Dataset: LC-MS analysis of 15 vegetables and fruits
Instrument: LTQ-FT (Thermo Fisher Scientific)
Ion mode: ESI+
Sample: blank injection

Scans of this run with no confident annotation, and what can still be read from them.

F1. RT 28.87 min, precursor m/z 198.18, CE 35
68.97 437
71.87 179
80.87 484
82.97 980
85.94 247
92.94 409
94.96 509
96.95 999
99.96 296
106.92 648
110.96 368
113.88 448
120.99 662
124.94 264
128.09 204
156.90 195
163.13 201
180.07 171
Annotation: Ion formula probably C12H24NO+. This spectrum alone may not be enough to confirm it.

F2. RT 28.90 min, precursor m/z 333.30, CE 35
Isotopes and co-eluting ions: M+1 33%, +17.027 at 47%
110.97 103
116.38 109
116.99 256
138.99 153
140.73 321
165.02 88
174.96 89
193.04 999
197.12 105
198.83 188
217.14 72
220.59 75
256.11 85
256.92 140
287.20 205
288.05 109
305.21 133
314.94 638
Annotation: Ion formula probably C19H41O4+. This spectrum alone may not be enough to confirm it.

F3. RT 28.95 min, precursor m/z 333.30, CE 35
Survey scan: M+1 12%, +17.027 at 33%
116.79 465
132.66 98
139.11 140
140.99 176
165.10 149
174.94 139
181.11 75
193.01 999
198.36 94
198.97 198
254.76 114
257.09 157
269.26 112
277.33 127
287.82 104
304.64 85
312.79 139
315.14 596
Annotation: Ion formula probably C19H41O4+. This spectrum alone may not be enough to confirm it.

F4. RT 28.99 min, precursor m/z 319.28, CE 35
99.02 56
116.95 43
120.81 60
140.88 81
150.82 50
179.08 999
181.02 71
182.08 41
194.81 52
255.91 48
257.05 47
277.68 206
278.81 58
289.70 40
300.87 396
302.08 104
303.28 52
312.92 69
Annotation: Ion formula probably C18H39O4+. This spectrum alone may not be enough to confirm it.

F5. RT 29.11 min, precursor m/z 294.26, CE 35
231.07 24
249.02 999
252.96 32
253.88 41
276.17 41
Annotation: Ion formula probably C15H36NO4+. This spectrum alone may not be enough to confirm it.

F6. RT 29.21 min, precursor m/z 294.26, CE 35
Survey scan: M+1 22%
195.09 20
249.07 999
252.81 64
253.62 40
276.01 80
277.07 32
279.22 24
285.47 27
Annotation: Ion formula probably C15H36NO4+. This spectrum alone may not be enough to confirm it.

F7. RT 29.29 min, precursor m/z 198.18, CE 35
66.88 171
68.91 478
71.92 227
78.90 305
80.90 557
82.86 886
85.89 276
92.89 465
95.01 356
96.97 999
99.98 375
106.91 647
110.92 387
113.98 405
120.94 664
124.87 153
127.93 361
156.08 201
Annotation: Ion formula probably C12H24NO+. This spectrum alone may not be enough to confirm it.

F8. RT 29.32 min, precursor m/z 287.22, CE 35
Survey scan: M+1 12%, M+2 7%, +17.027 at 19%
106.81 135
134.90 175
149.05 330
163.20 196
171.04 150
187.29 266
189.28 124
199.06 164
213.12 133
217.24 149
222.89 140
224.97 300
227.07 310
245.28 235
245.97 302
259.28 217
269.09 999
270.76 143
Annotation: Ion formula probably C16H31O4+. This spectrum alone may not be enough to confirm it.

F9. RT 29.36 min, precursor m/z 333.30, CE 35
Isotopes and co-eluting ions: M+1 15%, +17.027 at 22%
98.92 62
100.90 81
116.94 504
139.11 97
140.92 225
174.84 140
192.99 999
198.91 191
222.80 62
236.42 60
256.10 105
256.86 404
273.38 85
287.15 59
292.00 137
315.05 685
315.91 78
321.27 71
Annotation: Ion formula probably C19H41O4+. This spectrum alone may not be enough to confirm it.

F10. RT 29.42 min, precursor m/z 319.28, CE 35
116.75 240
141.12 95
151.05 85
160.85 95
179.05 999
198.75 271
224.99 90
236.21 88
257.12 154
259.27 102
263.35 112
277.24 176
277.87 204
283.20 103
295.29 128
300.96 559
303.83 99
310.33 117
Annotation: Ion formula probably C18H39O4+. This spectrum alone may not be enough to confirm it.

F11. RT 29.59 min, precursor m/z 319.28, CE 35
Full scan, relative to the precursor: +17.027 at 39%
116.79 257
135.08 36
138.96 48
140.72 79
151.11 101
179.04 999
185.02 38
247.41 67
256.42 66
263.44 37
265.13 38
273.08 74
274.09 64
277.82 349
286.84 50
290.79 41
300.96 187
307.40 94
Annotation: Ion formula probably C18H39O4+. This spectrum alone may not be enough to confirm it.

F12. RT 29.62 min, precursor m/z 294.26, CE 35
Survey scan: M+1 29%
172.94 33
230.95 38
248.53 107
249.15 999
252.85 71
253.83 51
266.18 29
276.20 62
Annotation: Ion formula probably C15H36NO4+. This spectrum alone may not be enough to confirm it.

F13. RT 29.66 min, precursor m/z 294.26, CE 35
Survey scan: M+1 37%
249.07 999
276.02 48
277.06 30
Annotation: Ion formula probably C15H36NO4+. This spectrum alone may not be enough to confirm it.

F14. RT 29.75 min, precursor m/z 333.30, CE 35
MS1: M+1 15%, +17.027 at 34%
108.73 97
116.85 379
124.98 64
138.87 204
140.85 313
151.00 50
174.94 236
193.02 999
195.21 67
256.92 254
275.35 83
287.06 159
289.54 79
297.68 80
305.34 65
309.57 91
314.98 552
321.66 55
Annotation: Ion formula probably C19H41O4+. This spectrum alone may not be enough to confirm it.

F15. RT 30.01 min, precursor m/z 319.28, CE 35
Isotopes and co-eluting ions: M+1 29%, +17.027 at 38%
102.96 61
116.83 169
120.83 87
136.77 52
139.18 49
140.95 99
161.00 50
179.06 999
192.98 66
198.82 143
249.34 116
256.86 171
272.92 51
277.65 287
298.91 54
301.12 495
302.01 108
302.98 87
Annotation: Ion formula probably C18H39O4+. This spectrum alone may not be enough to confirm it.

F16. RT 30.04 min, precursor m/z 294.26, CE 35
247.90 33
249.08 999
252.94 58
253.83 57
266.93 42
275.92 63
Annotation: Ion formula probably C15H36NO4+. This spectrum alone may not be enough to confirm it. The spectrum may be mixed.

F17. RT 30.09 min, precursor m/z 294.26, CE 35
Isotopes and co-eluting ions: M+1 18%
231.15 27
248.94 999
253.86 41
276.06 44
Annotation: Ion formula probably C15H36NO4+. This spectrum alone may not be enough to confirm it.

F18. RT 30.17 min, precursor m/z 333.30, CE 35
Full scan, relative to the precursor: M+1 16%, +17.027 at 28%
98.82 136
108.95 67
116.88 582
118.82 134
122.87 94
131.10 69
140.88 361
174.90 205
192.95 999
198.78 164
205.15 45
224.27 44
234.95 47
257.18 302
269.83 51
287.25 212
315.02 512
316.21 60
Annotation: Ion formula probably C19H41O4+. This spectrum alone may not be enough to confirm it.

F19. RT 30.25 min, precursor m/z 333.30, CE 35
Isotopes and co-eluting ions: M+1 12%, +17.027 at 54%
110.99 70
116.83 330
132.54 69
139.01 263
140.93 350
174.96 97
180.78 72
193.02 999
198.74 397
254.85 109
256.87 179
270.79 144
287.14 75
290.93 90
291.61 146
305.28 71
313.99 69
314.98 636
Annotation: Ion formula probably C19H41O4+. This spectrum alone may not be enough to confirm it.

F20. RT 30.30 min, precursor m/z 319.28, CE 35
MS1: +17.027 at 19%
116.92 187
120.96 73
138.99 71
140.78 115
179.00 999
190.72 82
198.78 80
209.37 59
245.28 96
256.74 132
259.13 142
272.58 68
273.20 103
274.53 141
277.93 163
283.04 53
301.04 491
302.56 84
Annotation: Ion formula probably C18H39O4+. This spectrum alone may not be enough to confirm it.

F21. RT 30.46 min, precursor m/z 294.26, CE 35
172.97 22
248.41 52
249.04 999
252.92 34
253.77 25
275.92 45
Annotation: Ion formula probably C15H36NO4+. This spectrum alone may not be enough to confirm it.

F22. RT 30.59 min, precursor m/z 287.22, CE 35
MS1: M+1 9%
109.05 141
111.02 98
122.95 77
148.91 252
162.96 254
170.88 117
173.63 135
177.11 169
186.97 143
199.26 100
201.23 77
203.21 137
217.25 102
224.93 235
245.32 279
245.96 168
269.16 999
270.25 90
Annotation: Ion formula probably C16H31O4+. This spectrum alone may not be enough to confirm it.

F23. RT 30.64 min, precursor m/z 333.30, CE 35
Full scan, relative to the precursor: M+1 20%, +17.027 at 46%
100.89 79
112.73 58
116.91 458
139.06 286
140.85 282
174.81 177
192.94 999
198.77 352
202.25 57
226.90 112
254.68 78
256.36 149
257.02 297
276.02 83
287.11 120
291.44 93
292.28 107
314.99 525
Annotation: Ion formula probably C19H41O4+. This spectrum alone may not be enough to confirm it.

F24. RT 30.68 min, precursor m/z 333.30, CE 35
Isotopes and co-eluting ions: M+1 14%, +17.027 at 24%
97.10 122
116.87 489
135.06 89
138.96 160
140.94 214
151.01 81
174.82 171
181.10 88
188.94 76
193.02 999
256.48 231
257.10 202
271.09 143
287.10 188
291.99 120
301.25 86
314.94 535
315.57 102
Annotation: Ion formula probably C19H41O4+. This spectrum alone may not be enough to confirm it.

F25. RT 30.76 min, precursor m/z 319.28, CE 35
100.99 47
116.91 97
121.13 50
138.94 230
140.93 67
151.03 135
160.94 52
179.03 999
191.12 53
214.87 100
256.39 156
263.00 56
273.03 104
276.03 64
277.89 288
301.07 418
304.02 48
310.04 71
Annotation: Ion formula probably C18H39O4+. This spectrum alone may not be enough to confirm it.
